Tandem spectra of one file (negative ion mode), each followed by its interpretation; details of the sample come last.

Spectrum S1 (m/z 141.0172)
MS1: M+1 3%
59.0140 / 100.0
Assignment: Best ion formula, uncertain: C4H6NaO4-. This ion alone may not settle the call. It comes off at 1154 s. Collision energy 77.
Assigned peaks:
  59.0140 = C2H3O2- (C2H3NaO2 lost)

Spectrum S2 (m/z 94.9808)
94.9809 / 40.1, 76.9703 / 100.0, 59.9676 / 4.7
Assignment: The ion is CH3O3S-. A better scan would help confirm this. It comes off at 1154 s. Collision energy 77.
Ranked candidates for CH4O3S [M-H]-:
  0.22 Methanesulfonic acid, CS(=O)(=O)O
  0.05 C=S(=O)(O)O
  0.73 something else
Assigned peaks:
  76.9703 = CHO2S- (H2O lost)
  94.9809 = CH3O3S- (precursor)

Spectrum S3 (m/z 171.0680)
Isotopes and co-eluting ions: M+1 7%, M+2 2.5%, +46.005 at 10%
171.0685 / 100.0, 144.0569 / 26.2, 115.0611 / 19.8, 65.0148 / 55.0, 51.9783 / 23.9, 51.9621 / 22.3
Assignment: Likely formula C9H8N4 ([M-H]-, ion C9H7N4-). It comes off at 1154 s. Collision energy 77.
Ranked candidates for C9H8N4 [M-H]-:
  0.14 C=C1CC(C)=NC(C#N)=C(C#N)N1
  0.86 something else
Assigned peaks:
  65.0148 = C3HN2-
  144.0569 = C8H6N3- (HCN lost)
  171.0685 = C9H7N4- (precursor)

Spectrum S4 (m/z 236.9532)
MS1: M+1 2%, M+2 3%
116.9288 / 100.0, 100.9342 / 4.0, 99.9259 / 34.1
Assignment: Likely inorganic or metal-containing ion. A better scan would help confirm this. It comes off at 1155 s. Collision energy 77.

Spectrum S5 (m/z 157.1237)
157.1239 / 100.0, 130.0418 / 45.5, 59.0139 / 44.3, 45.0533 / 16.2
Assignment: Likely formula C9H18O2 ([M-H]-, ion C9H17O2-). The spectrum may be mixed. It comes off at 1155 s. Collision energy 77.

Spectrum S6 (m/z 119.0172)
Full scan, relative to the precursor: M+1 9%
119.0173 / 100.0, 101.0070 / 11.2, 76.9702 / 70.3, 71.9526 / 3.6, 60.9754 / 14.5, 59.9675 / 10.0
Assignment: Best ion formula, uncertain: C4H7O2S-. It comes off at 1156 s. Collision energy 77.
Assigned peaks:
  60.9754 = CHOS- (C3H6O lost)
  76.9702 = CHO2S- (C3H6 lost)
  101.0070 = C4H5OS- (H2O lost)
  119.0173 = C4H7O2S- (precursor)

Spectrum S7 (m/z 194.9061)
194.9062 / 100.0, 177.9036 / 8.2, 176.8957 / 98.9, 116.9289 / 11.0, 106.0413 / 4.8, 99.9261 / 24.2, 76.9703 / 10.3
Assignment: Likely inorganic or metal-containing ion. It comes off at 1157 s. Collision energy 77.

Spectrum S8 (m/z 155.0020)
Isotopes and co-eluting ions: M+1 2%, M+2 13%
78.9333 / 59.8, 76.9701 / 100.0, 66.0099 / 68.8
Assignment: Best ion formula, uncertain: C3H7O5S-. It comes off at 1157 s. Collision energy 77.

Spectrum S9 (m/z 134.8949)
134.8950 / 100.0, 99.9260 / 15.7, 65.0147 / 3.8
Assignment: Likely inorganic or metal-containing ion. A better scan would help confirm this. It comes off at 1157 s. Collision energy 77.

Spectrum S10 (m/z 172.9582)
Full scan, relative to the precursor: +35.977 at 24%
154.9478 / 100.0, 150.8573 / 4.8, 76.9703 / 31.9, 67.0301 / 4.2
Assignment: Best ion formula, uncertain: C2H5O5S2-. A better scan would help confirm this. It comes off at 1157 s. Collision energy 77.
Assigned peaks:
  76.9703 = CHO2S- (CH4O3S lost)
  154.9478 = C2H3O4S2- (H2O lost)

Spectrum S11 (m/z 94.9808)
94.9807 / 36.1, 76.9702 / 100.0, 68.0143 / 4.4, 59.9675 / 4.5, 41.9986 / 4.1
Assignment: Likely inorganic or metal-containing ion. It comes off at 1158 s. Collision energy 77.

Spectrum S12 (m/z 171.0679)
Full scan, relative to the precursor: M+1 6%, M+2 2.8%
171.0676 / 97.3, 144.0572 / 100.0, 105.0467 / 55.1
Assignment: Likely formula C9H8N4 ([M-H]-, ion C9H7N4-). A better scan would help confirm this. It comes off at 1158 s. Collision energy 77.
Ranked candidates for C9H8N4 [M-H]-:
  0.19 pentane-1,1,5,5-tetracarbonitrile, N#CC(C#N)CCCC(C#N)C#N
  0.05 2-ethylpropane-1,1,3,3-tetracarbonitrile, CCC(C(C#N)C#N)C(C#N)C#N
  0.76 something else
Assigned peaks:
  105.0467 = C6H5N2- (C3H2N2 lost)
  144.0572 = C8H6N3- (HCN lost)
  171.0676 = C9H7N4- (precursor)

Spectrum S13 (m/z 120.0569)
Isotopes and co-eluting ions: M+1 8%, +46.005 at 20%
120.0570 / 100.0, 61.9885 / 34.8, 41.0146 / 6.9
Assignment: The ion is C6H6N3-. A better scan would help confirm this. It comes off at 1158 s. Collision energy 77.

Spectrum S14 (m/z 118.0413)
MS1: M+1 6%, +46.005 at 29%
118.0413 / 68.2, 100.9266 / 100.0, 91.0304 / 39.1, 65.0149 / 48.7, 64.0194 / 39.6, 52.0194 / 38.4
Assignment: Likely formula C6H5N3 ([M-H]-, ion C6H4N3-). It comes off at 1158 s. Collision energy 77.
Ranked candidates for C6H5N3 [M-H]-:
  0.14 1H-imidazo[4,5-b]pyridine, c1cnc2nc[nH]c2c1
  0.86 something else
Assigned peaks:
  52.0194 = C3H2N- (C3H2N2 lost)
  64.0194 = C4H2N- (C2H2N2 lost)
  65.0149 = C3HN2- (C3H3N lost)
  91.0304 = C5H3N2- (HCN lost)
  118.0413 = C6H4N3- (precursor)

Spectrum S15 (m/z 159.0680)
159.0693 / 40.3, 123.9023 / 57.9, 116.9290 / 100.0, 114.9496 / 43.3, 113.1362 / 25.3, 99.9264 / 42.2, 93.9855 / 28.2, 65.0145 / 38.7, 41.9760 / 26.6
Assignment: Likely inorganic or metal-containing ion. The spectrum may be mixed. It comes off at 1159 s. Collision energy 77.

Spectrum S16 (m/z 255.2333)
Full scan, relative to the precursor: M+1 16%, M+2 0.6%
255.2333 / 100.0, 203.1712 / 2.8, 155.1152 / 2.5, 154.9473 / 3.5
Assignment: The ion is C16H31O2-. It comes off at 1159 s. Collision energy 77.

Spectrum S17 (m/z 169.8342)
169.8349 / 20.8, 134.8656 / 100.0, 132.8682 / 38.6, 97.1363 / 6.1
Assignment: Likely inorganic or metal-containing ion. A better scan would help confirm this. It comes off at 1159 s. Collision energy 77.

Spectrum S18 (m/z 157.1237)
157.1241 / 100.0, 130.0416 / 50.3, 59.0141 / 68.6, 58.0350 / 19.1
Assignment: Likely formula C9H18O2 ([M-H]-, ion C9H17O2-). The spectrum may be mixed. It comes off at 1159 s. Collision energy 77.

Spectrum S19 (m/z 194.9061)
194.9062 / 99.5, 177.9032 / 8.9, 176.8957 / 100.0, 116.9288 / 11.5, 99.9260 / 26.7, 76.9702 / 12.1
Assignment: Likely inorganic or metal-containing ion. It comes off at 1160 s. Collision energy 77.

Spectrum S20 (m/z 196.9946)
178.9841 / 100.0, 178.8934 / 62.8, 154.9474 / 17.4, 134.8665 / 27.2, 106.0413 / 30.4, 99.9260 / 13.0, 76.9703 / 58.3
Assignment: Likely inorganic or metal-containing ion. The spectrum may be mixed. It comes off at 1160 s. Collision energy 77.

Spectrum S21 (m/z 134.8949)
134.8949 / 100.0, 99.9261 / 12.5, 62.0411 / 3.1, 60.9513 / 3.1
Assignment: Likely inorganic or metal-containing ion. A better scan would help confirm this. The spectrum may be mixed. It comes off at 1160 s. Collision energy 77.

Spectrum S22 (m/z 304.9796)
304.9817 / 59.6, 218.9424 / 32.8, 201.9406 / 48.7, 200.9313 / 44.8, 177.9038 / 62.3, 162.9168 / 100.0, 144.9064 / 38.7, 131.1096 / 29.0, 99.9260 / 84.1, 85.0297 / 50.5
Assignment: Likely inorganic or metal-containing ion. It comes off at 1161 s. Collision energy 77.

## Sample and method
Source: Escherichia coli
Instrument: Thermo Orbitrap Exploris 240
Dose: 4x MIC
Time: 4 h
Material: bacterial cell pellet
Strain: clinical isolate
Project: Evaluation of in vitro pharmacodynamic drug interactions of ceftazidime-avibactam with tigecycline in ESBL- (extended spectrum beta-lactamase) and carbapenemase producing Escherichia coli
